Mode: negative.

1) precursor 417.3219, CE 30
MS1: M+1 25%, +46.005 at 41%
(398.5860, 14)  (234.9458, 12)  (117.7743, 11)  (69.2095, 10)  (59.0138, 100)[C2H3O2-]
Assignment: Ion formula C23H45O6-; adduct and structure open. A better scan would help confirm this. Eluted at 1428 s.

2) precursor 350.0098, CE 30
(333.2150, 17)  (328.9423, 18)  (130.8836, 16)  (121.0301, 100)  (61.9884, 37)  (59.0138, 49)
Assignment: Tentative formulas, best first: C15H10Cl2N3O3- (65% of fragment height). Under C15H10Cl2N3O3-: assigned ions: 121.0301 C7H5O2-, 59.0138 C2H3O2-. Eluted at 1434 s.

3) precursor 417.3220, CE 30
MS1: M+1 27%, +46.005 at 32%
(191.3638, 10)  (174.2885, 9)  (116.3523, 11)  (104.2727, 9)  (94.9938, 10)  (59.0138, 100)[C2H3O2-]
Assignment: Ion formula C23H45O6-; adduct and structure open. A better scan would help confirm this. Eluted at 1434 s.

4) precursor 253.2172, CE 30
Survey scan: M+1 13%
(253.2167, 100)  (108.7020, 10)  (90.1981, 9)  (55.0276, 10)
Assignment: Ion formula C16H29O2-; adduct and structure open. A better scan would help confirm this. Eluted at 1428 s.

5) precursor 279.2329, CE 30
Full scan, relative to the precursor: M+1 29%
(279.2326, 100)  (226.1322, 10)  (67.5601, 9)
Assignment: Ion formula C18H31O2-; adduct and structure open. A better scan would help confirm this. Eluted at 1434 s.

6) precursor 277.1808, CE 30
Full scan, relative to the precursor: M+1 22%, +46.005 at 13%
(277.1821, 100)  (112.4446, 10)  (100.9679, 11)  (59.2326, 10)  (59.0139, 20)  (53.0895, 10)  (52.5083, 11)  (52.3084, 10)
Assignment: Ion formula C17H25O3-; adduct and structure open. A better scan would help confirm this. Eluted at 1439 s.

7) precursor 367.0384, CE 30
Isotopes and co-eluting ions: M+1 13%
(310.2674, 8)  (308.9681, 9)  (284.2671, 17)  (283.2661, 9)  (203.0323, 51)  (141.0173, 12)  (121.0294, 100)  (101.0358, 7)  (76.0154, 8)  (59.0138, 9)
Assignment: No confident match or formula. Eluted at 1427 s.

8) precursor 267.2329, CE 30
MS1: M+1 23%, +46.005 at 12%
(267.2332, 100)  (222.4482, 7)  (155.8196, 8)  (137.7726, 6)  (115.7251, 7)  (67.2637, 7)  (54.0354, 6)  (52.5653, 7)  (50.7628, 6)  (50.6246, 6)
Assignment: Tentative composition C17H31O2-. A better scan would help confirm this. Eluted at 1434 s.

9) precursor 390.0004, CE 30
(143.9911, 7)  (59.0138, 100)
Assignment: Reads as salt cluster ion (C8H12NO11Na4-). The spectrum may be mixed. Eluted at 1435 s.

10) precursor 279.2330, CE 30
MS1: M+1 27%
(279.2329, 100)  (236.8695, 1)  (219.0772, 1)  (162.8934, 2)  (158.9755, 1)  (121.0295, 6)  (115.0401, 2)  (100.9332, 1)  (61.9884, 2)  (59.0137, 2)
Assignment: Ion formula C18H31O2-; adduct and structure open. Eluted at 1429 s.

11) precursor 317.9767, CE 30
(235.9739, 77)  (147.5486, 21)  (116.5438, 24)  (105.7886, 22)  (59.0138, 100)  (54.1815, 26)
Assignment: Reads as salt cluster ion (C6H11NO8PNaK-). Eluted at 1430 s.

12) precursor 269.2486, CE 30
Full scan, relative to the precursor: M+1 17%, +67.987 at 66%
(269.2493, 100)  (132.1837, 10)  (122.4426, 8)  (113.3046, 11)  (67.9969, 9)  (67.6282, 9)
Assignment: Ion formula C17H33O2-; adduct and structure open. A better scan would help confirm this. Eluted at 1428 s.

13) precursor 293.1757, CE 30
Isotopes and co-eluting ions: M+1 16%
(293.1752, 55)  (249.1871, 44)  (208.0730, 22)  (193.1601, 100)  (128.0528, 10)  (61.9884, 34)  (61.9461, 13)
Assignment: Ion formula C17H25O4-; adduct and structure open. A better scan would help confirm this. Eluted at 1438 s.

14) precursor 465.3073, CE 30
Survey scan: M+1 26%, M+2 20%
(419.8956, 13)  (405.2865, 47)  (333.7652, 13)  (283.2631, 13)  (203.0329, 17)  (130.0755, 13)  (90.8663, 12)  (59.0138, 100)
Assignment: Tentative formulas, best first: C24H41N4O5- (53% of fragment height). Losses from the precursor: C2H4O2 to 405.2865. Eluted at 1439 s.

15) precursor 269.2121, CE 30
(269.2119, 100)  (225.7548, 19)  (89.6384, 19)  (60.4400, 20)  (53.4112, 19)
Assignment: Tentative composition C16H29O3-. A better scan would help confirm this. The spectrum may be mixed. Eluted at 1435 s.

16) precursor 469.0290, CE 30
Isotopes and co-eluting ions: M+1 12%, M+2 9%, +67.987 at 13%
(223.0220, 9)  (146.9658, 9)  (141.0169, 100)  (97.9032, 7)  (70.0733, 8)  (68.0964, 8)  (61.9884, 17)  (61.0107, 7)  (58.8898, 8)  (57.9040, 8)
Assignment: Reads as salt cluster ion (C12H18O12Na5-). A better scan would help confirm this. Eluted at 1429 s.

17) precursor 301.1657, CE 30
(301.1689, 9)[C15H25O6- (precursor)]  (121.0296, 100)[C7H5O2- loss of C8H20O4]  (59.0138, 16)[C2H3O2-]
Assignment: Ion formula C15H25O6-; adduct and structure open. A better scan would help confirm this. The spectrum may be mixed. Eluted at 1435 s.

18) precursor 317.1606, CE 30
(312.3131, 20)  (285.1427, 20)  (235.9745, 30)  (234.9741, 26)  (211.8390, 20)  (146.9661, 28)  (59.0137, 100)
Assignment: Tentative composition C15H25O7-. A better scan would help confirm this. Some main peaks are unassigned, so the spectrum may be mixed. The spectrum may be mixed. Eluted at 1435 s.

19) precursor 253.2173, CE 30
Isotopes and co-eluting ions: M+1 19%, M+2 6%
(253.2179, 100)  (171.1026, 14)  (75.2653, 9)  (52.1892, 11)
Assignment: Tentative composition C16H29O2-. A better scan would help confirm this. Eluted at 1434 s.

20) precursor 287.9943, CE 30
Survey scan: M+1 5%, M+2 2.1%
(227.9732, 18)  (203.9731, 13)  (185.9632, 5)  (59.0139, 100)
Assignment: Tentative formulas, best first: C6H11NO8PS- (100% of fragment height); C8H8N3O5P2- (100% of fragment height). Losses from the precursor: C2H4O2 to 227.9732. Eluted at 1436 s.

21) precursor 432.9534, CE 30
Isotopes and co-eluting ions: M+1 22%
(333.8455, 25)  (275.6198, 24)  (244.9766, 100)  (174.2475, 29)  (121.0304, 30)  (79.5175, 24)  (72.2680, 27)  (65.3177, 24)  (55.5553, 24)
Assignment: Likely inorganic or metal-containing ion. A better scan would help confirm this. Eluted at 1434 s.

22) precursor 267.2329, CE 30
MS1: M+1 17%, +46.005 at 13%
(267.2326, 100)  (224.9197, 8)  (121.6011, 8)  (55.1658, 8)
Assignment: Tentative composition C17H31O2-. A better scan would help confirm this. Eluted at 1428 s.

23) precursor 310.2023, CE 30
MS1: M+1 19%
(98.0248, 100)[C4H4NO2-]  (72.2604, 27)  (61.9884, 35)
Assignment: Tentative composition C17H28NO4-. A better scan would help confirm this. Eluted at 1427 s.

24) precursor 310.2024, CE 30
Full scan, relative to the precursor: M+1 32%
(251.3050, 25)  (200.5519, 25)  (100.2766, 26)  (98.0250, 100)[C4H4NO2-]
Assignment: Tentative composition C17H28NO4-. A better scan would help confirm this. Eluted at 1439 s.

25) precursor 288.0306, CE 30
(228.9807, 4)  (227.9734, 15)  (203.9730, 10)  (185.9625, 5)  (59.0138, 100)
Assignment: Tentative formulas, best first: C7H15NO7PS- (87% of fragment height). The spectrum may be mixed. Eluted at 1427 s.

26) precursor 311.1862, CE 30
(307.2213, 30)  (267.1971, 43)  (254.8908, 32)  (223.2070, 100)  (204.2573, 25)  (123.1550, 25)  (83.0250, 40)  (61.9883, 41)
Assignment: Ion formula C17H27O5-; adduct and structure open. A better scan would help confirm this. The spectrum may be mixed. Eluted at 1428 s.

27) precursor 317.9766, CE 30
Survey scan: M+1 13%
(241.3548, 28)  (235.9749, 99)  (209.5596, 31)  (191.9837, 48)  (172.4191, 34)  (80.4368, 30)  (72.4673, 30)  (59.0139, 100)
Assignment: Reads as salt cluster ion (C6H11NO8PNaK-). A better scan would help confirm this. Eluted at 1436 s.

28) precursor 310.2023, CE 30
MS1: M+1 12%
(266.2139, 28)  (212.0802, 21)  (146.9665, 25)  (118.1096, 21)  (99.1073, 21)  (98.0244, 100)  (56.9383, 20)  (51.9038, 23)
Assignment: Tentative composition C17H28NO4-. A better scan would help confirm this. Eluted at 1433 s.

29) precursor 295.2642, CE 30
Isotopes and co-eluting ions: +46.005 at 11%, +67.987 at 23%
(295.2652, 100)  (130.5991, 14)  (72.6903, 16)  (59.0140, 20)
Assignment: Tentative composition C19H35O2-. A better scan would help confirm this. Eluted at 1439 s.

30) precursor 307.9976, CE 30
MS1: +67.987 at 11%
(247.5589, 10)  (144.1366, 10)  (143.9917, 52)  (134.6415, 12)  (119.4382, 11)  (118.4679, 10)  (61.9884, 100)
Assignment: Reads as salt cluster ion (C6H9NO9Na3-). A better scan would help confirm this. Eluted at 1430 s.

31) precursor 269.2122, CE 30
(269.2126, 100)[C16H29O3- (precursor)]  (249.2979, 13)  (59.0140, 13)[C2H3O2-]
Assignment: Tentative composition C16H29O3-. A better scan would help confirm this. The spectrum may be mixed. Eluted at 1429 s.

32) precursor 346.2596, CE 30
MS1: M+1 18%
(286.6636, 6)  (235.9736, 19)  (119.9484, 7)  (106.2490, 8)  (93.3883, 8)  (79.7246, 7)  (59.0138, 100)[C2H3O2-]
Assignment: Ion formula C18H36NO5-; adduct and structure open. Eluted at 1428 s.
Ranked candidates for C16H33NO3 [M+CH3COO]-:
Lauryl diethanolamide, CCCCCCCCCCCC(=O)N(CCO)CCO 0.28
N-[2-(2-hydroxyethoxy)ethyl]dodecanamide, CCCCCCCCCCCC(=O)NCCOCCO 0.04
other 0.68

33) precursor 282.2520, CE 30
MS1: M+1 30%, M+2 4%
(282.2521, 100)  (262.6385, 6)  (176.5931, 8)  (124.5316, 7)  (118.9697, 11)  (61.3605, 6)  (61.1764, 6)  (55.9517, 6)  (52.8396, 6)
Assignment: Tentative composition C18H33O2-. What was isolated is the M+1 isotope of that ion. Eluted at 1433 s.

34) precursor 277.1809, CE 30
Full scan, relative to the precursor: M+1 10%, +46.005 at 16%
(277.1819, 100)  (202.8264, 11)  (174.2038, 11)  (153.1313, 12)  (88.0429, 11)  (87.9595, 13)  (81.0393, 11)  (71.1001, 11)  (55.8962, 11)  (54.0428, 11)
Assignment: Tentative composition C17H25O3-. A better scan would help confirm this. Some main peaks are unassigned, so the spectrum may be mixed. Eluted at 1433 s.

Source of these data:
Organism: Caenorhabditis elegans
Instrument: Thermo Orbitrap ID-X Tribrid
This injection: genotype: osm-8(dr170) mutant; method: negative mode lipidomics, C18; time: day 1 adult; medium: NGM plates with OP50, 51 mM NaCl; material: whole worms (day 1 adults); sample source: C.Elegans tissue
Project: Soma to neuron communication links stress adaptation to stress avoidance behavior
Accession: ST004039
